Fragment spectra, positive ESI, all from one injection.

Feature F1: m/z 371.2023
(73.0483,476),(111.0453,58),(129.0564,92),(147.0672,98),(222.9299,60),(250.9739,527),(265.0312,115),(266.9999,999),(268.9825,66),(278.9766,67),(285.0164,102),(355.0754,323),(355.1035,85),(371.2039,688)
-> Likely siloxane background ion. Confidence 0.95. It comes off at 293 s.

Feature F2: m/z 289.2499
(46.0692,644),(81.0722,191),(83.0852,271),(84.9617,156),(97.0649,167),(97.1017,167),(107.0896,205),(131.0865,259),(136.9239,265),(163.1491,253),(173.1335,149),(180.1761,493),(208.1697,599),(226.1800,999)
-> Fragments with one fitting formula: 97.1017 C7H13+, 83.0852 C6H11+. It comes off at 293 s.

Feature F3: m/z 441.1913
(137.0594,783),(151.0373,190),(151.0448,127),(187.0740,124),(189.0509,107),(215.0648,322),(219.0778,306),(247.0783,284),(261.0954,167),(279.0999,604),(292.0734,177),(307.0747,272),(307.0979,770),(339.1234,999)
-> C25H29O7+; most likely C25H28O7 as [M+H]+. No structure assigned. Confidence 0.88. It comes off at 294 s.
Structure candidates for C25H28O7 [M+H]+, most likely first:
COc1cc(C2Oc3c(OC)cc(C=CC=O)cc3C2COC(=O)CC(C)C)ccc1O: 0.50
other: 0.50
Peak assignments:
m/z 137.0594 C8H9O2+
m/z 247.0783 C17H11O2+
m/z 261.0954 C11H17O7+
m/z 279.0999 C18H15O3+
m/z 307.0979 C19H15O4+
m/z 339.1234 C20H19O5+

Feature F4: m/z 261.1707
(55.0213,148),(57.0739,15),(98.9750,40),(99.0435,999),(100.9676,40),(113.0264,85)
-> [M+H]+ of C13H24O5; best candidate, uncertain: 2-[2-(2-butoxyethoxy)ethoxy]ethyl prop-2-enoate, C=CC(=O)OCCOCCOCCOCCCC. Likely class: Carboxylic acids and derivatives. Confidence 0.64. It comes off at 296 s.
Structure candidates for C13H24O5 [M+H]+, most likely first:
2-[2-(2-butoxyethoxy)ethoxy]ethyl prop-2-enoate, C=CC(=O)OCCOCCOCCOCCCC: 0.64
other: 0.36
Peak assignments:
m/z 99.0435 C5H7O2+

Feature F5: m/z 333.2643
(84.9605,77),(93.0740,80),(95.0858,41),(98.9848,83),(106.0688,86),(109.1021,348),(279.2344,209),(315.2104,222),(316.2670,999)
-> Neutral losses: 3 H2O to 279.2344. Fragments with one fitting formula: 109.1021 C8H13+. It comes off at 296 s.

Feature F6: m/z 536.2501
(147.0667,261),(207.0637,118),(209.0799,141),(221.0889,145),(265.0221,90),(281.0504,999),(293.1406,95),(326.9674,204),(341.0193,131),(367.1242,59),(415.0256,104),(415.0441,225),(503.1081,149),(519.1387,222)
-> Likely siloxane background ion. Confidence 0.95. It comes off at 297 s.

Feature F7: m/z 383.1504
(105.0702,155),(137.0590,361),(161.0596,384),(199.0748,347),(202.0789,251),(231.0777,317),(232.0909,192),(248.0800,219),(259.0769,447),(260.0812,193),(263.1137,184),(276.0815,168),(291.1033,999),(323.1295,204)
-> C22H23O6+; most likely C22H24O7 as [M+H-H2O]+. No structure assigned. This scan alone may not settle the call. Confidence 0.71. It comes off at 297 s.
Peak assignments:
m/z 105.0702 C8H9+
m/z 137.0590 C8H9O2+
m/z 161.0596 C10H9O2+
m/z 199.0748 C13H11O2+
m/z 291.1033 C19H15O3+
m/z 323.1295 C20H19O4+

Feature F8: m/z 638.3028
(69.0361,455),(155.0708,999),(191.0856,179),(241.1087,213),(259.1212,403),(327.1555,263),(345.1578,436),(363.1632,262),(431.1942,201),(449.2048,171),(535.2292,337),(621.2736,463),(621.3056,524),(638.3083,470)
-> Composition C28H48NO15+; not identified further. This scan alone may not settle the call. Confidence 0.96. It comes off at 297 s.
Peak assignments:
m/z 155.0708 C8H11O3+
m/z 191.0856 C15H11+
m/z 241.1087 C12H17O5+
m/z 363.1632 C16H27O9+
m/z 431.1942 C20H31O10+
m/z 449.2048 C20H33O11+
m/z 621.2736 C28H45O15+
m/z 638.3083 C28H48NO15+ (precursor)

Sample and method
Source given for the study: unidentified soil organisms
Mass spectrometer: TripleTOF 5600
Study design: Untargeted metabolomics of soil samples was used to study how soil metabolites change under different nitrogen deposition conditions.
Method: positive mode, TripleTOF 5600
Material: soil
Title: Nitrogen deposition soil samples
